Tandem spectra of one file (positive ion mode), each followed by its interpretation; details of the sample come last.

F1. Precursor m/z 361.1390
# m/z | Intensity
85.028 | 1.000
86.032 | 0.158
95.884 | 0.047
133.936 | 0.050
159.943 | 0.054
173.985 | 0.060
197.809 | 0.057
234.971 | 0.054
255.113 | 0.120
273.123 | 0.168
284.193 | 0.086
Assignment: C18H21N2O6+; most likely C18H20N2O6 as [M+H]+. No structure assigned. A better scan would help confirm this. Retention 9.7 min. Energy setting: 35.
Peak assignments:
85.028 C4H5O2+
255.113 C15H15N2O2+ loss of C3H6O4
273.123 C15H17N2O3+ loss of C3H4O3

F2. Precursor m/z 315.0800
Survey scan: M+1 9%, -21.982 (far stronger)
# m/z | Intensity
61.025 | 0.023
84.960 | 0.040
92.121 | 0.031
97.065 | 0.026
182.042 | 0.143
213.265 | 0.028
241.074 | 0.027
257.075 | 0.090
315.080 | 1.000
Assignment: Tentatively EDTA, O=C(O)CN(CCN(CC(=O)O)CC(=O)O)CC(=O)O (C10H16N2O8, [M+Na]+). Retention 9.6 min. Energy setting: 35.
Peak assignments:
97.065 C6H9O+
182.042 C6H9NNaO4+ loss of C4H7NO4
257.075 C8H14N2NaO6+ loss of C2H2O2
315.080 C10H16N2NaO8+ (precursor)
Ranked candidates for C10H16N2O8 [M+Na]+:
EDTA, O=C(O)CN(CCN(CC(=O)O)CC(=O)O)CC(=O)O: 0.62
something else: 0.38

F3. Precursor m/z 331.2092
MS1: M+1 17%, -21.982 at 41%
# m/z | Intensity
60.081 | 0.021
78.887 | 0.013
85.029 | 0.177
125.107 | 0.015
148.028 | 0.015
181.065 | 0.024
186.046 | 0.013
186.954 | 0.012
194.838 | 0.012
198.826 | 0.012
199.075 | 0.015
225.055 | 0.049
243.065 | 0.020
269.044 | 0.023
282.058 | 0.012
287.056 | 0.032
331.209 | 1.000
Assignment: Tentatively PPG (5), CC(O)COC(C)COC(C)COC(C)COC(C)CO (C15H32O6, [M+Na]+). Class: Organooxygen compounds. This ion alone may not settle the call. Retention 9.7 min. Energy setting: 35.
Peak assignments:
85.029 C4H5O2+
331.209 C15H32NaO6+ (precursor)

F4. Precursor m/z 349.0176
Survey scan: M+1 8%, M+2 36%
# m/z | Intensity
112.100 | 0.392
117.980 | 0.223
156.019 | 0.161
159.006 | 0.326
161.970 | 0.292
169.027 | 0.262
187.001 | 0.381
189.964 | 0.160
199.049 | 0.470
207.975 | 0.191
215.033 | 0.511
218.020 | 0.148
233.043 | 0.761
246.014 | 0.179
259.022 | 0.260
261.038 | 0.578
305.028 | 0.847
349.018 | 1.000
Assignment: Neutral losses: CO2 to 305.028. Retention 9.7 min. Energy setting: 35.

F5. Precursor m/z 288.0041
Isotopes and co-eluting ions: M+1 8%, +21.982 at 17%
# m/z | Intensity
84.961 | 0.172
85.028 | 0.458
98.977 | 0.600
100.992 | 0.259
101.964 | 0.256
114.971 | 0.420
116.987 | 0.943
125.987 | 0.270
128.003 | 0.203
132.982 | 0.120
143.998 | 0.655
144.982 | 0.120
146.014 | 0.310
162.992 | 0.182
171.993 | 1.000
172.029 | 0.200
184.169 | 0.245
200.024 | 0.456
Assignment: Small ions: 85.028 C4H5O2+. Retention 9.7 min. Energy setting: 35.

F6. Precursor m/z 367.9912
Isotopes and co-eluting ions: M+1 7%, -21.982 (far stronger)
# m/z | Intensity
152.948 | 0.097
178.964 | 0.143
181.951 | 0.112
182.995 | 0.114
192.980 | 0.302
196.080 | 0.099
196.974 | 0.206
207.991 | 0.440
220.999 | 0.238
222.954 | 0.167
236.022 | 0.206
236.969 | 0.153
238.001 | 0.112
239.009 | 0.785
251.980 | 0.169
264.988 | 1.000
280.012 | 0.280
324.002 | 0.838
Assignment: Reads as iron adduct ion (FeC9H14NO11+). Retention 9.6 min. Energy setting: 35.

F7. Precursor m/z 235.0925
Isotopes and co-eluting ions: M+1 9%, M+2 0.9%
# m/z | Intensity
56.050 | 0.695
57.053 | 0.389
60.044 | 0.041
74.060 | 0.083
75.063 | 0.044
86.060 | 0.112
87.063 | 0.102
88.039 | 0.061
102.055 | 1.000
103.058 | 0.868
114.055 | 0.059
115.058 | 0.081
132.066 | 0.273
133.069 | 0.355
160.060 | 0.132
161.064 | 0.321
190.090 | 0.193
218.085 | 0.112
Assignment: Tentatively Ethylenediaminetriacetic acid, O=C(O)CNCCN(CC(=O)O)CC(=O)O (C8H14N2O6, [M+H]+). Some main peaks are unassigned, so the spectrum may be mixed. Retention 9.8 min. Energy setting: 35.

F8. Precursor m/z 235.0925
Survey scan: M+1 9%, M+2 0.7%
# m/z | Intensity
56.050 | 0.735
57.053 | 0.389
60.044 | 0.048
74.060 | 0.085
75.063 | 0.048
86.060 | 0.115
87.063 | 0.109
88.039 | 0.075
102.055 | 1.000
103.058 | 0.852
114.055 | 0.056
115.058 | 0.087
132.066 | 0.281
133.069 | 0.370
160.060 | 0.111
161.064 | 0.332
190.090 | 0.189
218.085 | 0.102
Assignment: Tentatively Ethylenediaminetriacetic acid, O=C(O)CNCCN(CC(=O)O)CC(=O)O (C8H14N2O6, [M+H]+). Some main peaks are unassigned, so the spectrum may be mixed. Retention 9.7 min. Energy setting: 35.

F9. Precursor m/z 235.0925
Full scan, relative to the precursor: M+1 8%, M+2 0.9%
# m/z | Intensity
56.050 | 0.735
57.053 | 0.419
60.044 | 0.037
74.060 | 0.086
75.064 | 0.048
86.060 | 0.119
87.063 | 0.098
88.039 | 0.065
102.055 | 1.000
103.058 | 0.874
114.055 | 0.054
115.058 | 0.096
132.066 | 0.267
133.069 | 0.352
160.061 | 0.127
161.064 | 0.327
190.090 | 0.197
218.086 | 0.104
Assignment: Tentatively Ethylenediaminetriacetic acid, O=C(O)CNCCN(CC(=O)O)CC(=O)O (C8H14N2O6, [M+H]+). Some main peaks are unassigned, so the spectrum may be mixed. Retention 9.7 min. Energy setting: 35.

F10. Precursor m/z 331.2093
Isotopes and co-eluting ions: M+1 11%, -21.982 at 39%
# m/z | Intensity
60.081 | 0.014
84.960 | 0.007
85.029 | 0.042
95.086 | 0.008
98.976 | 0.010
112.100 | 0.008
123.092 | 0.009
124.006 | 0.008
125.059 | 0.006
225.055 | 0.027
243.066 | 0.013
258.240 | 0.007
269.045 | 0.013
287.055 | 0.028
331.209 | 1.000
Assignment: Ion formula C15H32NaO6+; adduct and structure open. This ion alone may not settle the call. Retention 9.7 min. Energy setting: 35.

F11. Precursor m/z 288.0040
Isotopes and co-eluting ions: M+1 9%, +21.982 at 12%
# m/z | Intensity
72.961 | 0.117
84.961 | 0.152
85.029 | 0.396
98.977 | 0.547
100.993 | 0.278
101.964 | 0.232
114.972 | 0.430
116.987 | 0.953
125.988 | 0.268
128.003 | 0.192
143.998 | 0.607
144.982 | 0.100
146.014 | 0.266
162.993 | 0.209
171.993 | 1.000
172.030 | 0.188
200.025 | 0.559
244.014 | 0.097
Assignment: Small ions: 85.029 C4H5O2+. Retention 9.8 min. Energy setting: 35.

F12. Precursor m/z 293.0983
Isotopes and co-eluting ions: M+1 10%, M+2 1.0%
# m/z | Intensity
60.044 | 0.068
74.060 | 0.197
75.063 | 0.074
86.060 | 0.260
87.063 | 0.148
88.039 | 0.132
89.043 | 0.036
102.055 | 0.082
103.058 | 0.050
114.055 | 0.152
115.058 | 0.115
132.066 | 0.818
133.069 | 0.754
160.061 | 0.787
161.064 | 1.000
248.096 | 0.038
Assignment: Likely EDTA, O=C(O)CN(CCN(CC(=O)O)CC(=O)O)CC(=O)O (C10H16N2O8, [M+H]+). Retention 9.7 min. Energy setting: 35.
Peak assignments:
60.044 C2H6NO+
74.060 C3H8NO+
86.060 C4H8NO+
88.039 C3H6NO2+
102.055 C4H8NO2+ loss of C6H9NO6
114.055 C5H8NO2+ loss of C5H9NO6
132.066 C5H10NO3+ loss of C5H7NO5
160.061 C6H10NO4+ from *CCN(CC(=O)O)CC(=O)O
Ranked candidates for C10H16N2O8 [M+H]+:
EDTA, O=C(O)CN(CCN(CC(=O)O)CC(=O)O)CC(=O)O: 0.90
something else: 0.10

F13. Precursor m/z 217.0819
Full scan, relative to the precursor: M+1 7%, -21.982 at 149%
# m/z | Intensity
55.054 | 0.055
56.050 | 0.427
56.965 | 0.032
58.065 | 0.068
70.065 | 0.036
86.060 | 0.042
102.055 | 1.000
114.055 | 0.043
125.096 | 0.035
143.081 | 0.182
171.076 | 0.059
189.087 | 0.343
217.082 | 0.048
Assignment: C8H13N2O5+; most likely C8H12N2O5 as [M+H]+. No structure assigned. Retention 9.7 min. Energy setting: 35.
Peak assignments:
55.054 C4H7+ loss of C4H6N2O5
56.050 C3H6N+ loss of C5H7NO5
58.065 C3H8N+ loss of C5H5NO5
86.060 C4H8NO+ loss of C4H5NO4
102.055 C4H8NO2+ loss of C4H5NO3
114.055 C5H8NO2+ loss of C3H5NO3
143.081 C6H11N2O2+ loss of C2H2O3
171.076 C7H11N2O3+ loss of CH2O2
189.087 C7H13N2O4+ loss of CO
217.082 C8H13N2O5+ (precursor)
Ranked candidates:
2-[4-(carboxymethyl)-3-oxopiperazin-1-yl]acetic acid, O=C(O)CN1CCN(CC(=O)O)C(=O)C1 as [M+H]+: 0.29
Ethylenediaminetriacetic acid, O=C(O)CNCCN(CC(=O)O)CC(=O)O as [M+H-H2O]+: 0.18
something else: 0.53

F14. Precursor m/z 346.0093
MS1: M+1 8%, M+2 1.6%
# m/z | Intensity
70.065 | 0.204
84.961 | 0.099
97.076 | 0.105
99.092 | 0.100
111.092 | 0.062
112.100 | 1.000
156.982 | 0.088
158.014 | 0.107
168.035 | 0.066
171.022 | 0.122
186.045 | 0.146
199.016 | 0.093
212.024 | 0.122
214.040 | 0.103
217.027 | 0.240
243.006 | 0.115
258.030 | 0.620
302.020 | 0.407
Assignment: Reads as iron adduct ion (FeC10H14N2O8+). A better scan would help confirm this. Retention 9.7 min. Energy setting: 35.

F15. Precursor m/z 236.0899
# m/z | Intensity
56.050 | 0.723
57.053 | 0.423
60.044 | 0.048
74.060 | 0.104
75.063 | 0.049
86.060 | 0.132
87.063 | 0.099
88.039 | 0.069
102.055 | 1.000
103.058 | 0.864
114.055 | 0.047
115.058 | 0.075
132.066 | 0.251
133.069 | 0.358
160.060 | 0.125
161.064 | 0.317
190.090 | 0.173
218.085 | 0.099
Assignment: Small ions: 160.060 C6H10NO4+, 132.066 C5H10NO3+, 102.055 C4H8NO2+, 88.039 C3H6NO2+, 86.060 C4H8NO+, 74.060 C3H8NO+, 56.050 C3H6N+. The spectrum may be mixed. Retention 9.7 min. Energy setting: 35.

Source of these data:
MS platform: Thermo Orbitrap ID-X tribrid
Run type: pooled QC
This injection: chromatography: Reversed phase; Thermo Accucore C18 (100 2.1mm, 2.6um); material: Blood (plasma)
Title: Metabolomics of COVID patients
